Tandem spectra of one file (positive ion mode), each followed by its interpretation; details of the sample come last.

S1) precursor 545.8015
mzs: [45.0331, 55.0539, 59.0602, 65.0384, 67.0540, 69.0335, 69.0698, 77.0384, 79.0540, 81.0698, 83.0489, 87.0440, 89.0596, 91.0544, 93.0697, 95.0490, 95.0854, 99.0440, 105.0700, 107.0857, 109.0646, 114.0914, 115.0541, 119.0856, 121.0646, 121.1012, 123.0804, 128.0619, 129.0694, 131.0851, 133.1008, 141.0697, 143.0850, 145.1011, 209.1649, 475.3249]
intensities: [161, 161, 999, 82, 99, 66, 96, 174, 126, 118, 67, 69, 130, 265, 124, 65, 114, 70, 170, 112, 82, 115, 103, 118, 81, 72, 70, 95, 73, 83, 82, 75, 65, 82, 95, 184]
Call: Small ions: 91.0544 C7H7+, 77.0384 C6H5+, 59.0602 C2H7N2+. Possible markers: 91.0544 (benzyl or tropylium). No confident formula. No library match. Observed at 593 s.

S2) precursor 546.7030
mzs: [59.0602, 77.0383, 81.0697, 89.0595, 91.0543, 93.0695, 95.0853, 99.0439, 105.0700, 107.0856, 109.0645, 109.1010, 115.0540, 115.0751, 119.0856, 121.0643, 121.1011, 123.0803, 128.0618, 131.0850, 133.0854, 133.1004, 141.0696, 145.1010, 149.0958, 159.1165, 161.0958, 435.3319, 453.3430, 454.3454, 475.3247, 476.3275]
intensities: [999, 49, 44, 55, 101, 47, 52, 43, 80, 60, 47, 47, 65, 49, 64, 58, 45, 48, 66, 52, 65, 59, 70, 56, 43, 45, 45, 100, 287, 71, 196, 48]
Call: Small ions: 105.0700 C8H9+, 91.0543 C7H7+, 59.0602 C2H7N2+. No confident formula. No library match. Observed at 594 s.

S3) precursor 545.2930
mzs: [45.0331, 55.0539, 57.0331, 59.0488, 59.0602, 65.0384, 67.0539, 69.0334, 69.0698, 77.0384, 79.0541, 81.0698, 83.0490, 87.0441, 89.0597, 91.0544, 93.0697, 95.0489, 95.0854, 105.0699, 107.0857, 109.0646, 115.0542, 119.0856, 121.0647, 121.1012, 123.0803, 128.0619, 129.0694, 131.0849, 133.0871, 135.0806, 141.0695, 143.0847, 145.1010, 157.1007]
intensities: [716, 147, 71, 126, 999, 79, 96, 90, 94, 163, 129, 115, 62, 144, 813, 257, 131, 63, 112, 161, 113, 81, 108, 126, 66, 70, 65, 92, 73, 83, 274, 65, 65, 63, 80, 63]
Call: Small ions: 89.0597 C4H9O2+, 59.0602 C2H7N2+, 45.0331 C2H5O+. Possible markers: 89.0597 (polyethylene glycol unit). No confident formula. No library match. Observed at 596 s.

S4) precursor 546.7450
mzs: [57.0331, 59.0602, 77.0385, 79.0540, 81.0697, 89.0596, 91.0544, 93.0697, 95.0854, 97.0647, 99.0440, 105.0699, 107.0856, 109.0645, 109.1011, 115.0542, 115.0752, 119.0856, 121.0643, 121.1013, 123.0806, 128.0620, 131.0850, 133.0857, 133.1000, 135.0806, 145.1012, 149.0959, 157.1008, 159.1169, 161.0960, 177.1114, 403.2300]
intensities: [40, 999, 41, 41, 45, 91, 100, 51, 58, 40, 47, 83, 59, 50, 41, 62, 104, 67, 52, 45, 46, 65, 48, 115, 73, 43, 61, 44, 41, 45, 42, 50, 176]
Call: Small ions: 115.0752 C6H11O2+, 91.0544 C7H7+, 59.0602 C2H7N2+. No confident formula. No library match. Observed at 601 s.

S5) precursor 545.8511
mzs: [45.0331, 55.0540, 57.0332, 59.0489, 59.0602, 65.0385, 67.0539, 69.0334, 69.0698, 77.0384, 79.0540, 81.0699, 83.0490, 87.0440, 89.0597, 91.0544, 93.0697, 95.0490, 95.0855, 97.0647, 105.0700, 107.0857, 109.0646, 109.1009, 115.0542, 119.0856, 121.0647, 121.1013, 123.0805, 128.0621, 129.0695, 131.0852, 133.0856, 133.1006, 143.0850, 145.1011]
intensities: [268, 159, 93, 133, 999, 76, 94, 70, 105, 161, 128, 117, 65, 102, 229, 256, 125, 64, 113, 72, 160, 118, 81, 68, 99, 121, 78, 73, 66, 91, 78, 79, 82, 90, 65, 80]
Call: Small ions: 91.0544 C7H7+, 59.0602 C2H7N2+, 45.0331 C2H5O+. Possible markers: 91.0544 (benzyl or tropylium). No confident formula. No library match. Observed at 601 s.

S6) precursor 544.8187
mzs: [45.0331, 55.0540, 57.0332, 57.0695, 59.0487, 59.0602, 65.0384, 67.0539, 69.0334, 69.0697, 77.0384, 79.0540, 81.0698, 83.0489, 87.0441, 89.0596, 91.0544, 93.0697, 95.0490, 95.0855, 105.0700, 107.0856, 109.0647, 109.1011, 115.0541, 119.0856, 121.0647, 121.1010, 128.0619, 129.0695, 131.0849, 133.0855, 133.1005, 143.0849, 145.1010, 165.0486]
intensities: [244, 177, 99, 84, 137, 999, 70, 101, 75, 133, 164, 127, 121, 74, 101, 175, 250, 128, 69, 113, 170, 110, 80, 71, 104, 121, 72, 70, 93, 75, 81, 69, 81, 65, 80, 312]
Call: Small ions: 91.0544 C7H7+, 59.0602 C2H7N2+, 45.0331 C2H5O+. Possible markers: 91.0544 (benzyl or tropylium). No confident formula. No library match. Observed at 602 s.

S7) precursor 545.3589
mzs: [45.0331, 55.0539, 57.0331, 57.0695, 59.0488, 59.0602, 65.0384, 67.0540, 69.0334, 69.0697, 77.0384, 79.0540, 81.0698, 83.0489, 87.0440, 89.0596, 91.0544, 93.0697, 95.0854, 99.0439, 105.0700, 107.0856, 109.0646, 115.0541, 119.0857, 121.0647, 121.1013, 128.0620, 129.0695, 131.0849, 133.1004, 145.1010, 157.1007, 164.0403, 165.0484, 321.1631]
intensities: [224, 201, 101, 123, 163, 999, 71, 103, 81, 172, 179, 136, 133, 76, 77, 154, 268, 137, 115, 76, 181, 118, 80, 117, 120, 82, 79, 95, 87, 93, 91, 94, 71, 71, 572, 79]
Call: Small ions: 91.0544 C7H7+, 59.0602 C2H7N2+, 45.0331 C2H5O+. Possible markers: 91.0544 (benzyl or tropylium). No confident formula. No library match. Observed at 605 s.

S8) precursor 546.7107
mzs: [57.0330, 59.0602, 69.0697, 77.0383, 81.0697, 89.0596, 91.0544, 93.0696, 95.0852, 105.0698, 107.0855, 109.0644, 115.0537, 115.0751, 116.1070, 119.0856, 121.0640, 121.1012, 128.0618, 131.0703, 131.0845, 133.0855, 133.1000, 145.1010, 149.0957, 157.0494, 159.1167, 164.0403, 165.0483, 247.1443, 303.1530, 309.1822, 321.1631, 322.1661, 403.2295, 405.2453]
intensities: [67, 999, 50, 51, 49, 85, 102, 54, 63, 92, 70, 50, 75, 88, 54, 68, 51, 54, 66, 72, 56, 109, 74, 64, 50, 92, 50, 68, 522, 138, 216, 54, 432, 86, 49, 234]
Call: Small ions: 105.0698 C8H9+, 91.0544 C7H7+, 59.0602 C2H7N2+. No confident formula. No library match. Observed at 607 s.

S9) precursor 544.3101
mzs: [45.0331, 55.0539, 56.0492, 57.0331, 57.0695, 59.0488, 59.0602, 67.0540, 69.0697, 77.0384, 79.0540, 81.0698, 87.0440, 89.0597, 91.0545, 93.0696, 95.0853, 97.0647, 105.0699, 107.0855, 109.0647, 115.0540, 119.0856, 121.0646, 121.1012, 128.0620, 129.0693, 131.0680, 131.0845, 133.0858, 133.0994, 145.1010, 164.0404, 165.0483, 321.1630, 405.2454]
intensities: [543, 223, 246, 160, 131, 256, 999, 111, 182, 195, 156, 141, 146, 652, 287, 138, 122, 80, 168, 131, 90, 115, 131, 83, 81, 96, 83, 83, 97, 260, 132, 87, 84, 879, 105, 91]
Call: Small ions: 89.0597 C4H9O2+, 59.0602 C2H7N2+, 45.0331 C2H5O+. Possible markers: 89.0597 (polyethylene glycol unit). No confident formula. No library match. Observed at 608 s.

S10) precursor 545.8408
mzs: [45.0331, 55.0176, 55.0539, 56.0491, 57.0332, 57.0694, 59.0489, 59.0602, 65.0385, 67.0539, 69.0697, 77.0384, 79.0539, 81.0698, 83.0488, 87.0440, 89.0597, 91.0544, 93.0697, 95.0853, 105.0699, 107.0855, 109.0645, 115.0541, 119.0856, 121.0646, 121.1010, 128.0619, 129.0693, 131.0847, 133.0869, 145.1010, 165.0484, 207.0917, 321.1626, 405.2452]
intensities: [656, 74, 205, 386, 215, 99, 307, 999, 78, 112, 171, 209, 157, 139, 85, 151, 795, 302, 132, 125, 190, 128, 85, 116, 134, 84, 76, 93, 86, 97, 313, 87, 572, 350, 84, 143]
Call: Small ions: 89.0597 C4H9O2+, 59.0602 C2H7N2+, 45.0331 C2H5O+. Possible markers: 89.0597 (polyethylene glycol unit). No confident formula. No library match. Observed at 609 s.

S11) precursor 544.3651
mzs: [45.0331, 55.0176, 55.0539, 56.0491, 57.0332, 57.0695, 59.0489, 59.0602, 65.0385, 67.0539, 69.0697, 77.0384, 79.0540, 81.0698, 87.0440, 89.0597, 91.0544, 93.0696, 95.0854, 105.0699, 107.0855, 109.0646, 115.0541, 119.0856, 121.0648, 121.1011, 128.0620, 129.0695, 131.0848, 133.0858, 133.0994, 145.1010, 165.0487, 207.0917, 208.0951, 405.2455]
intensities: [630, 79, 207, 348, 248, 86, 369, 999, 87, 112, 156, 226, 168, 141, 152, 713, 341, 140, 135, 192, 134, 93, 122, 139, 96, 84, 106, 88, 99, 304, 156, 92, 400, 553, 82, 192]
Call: Small ions: 89.0597 C4H9O2+, 59.0602 C2H7N2+, 45.0331 C2H5O+. Possible markers: 89.0597 (polyethylene glycol unit). No confident formula. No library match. Observed at 610 s.

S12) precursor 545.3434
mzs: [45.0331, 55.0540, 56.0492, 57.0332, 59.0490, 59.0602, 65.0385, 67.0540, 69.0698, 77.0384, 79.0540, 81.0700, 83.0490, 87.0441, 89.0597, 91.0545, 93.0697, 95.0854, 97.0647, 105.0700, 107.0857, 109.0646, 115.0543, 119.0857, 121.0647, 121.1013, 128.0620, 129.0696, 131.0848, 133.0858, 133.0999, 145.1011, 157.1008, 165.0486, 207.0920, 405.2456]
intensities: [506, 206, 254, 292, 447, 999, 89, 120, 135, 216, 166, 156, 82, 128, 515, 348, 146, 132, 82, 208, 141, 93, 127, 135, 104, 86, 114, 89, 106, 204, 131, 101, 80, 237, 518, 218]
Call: Small ions: 89.0597 C4H9O2+, 59.0602 C2H7N2+, 45.0331 C2H5O+. Possible markers: 89.0597 (polyethylene glycol unit). Formula candidates: C27H49N2O9+ 0.19. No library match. Observed at 611 s.

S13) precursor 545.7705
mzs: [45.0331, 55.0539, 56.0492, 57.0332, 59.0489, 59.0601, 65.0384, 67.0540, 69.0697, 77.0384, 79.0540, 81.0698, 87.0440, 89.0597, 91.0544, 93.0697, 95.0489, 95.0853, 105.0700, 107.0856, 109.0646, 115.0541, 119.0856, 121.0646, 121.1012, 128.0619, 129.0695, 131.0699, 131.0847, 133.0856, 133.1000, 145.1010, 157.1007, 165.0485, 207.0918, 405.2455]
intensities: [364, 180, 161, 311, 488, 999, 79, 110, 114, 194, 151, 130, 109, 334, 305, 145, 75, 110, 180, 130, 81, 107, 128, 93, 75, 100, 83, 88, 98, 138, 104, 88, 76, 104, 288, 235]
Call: Small ions: 59.0601 C2H7N2+, 59.0489 C3H7O+, 45.0331 C2H5O+. No confident formula. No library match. Observed at 612 s.

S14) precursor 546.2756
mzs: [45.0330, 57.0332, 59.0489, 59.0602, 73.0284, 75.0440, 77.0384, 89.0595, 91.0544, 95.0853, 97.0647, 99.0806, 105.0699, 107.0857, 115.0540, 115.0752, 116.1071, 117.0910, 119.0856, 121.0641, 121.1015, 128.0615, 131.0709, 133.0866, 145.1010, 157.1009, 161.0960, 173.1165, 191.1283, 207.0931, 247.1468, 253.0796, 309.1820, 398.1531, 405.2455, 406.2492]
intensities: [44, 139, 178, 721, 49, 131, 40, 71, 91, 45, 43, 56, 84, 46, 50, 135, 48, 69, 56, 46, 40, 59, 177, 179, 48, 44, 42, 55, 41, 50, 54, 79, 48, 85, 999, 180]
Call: Best ion formula, uncertain: C23H40N5O10+. This spectrum alone may not be enough to confirm it. Observed at 613 s.

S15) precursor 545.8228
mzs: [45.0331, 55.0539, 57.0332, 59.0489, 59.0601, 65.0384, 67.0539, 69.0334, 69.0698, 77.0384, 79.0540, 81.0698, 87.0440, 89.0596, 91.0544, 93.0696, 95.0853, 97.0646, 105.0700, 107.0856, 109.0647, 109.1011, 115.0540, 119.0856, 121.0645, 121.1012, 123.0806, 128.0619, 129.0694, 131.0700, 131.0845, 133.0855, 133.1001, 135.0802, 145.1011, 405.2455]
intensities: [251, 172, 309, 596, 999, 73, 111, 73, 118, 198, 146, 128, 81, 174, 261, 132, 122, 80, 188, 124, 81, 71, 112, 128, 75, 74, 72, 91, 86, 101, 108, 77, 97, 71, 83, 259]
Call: Small ions: 59.0601 C2H7N2+, 59.0489 C3H7O+, 57.0332 C3H5O+. No confident formula. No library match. Observed at 615 s.

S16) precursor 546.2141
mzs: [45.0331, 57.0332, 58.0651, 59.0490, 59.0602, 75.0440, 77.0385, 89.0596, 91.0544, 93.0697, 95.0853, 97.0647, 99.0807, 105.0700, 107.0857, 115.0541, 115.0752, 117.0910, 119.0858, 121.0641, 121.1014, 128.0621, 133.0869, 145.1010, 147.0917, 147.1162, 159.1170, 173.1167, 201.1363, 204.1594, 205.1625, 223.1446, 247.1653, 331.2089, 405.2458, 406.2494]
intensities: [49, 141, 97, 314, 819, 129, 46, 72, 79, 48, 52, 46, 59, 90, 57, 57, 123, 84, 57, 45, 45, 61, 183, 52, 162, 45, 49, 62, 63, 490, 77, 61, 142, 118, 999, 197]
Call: Small ions: 147.0917 C9H11N2+, 59.0602 C2H7N2+, 59.0490 C3H7O+. No confident formula. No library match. Observed at 617 s.

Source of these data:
Organism listed for the study: Water
Method: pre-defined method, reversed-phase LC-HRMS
Material: river water passive sampler extract
Tags: Network
Accession: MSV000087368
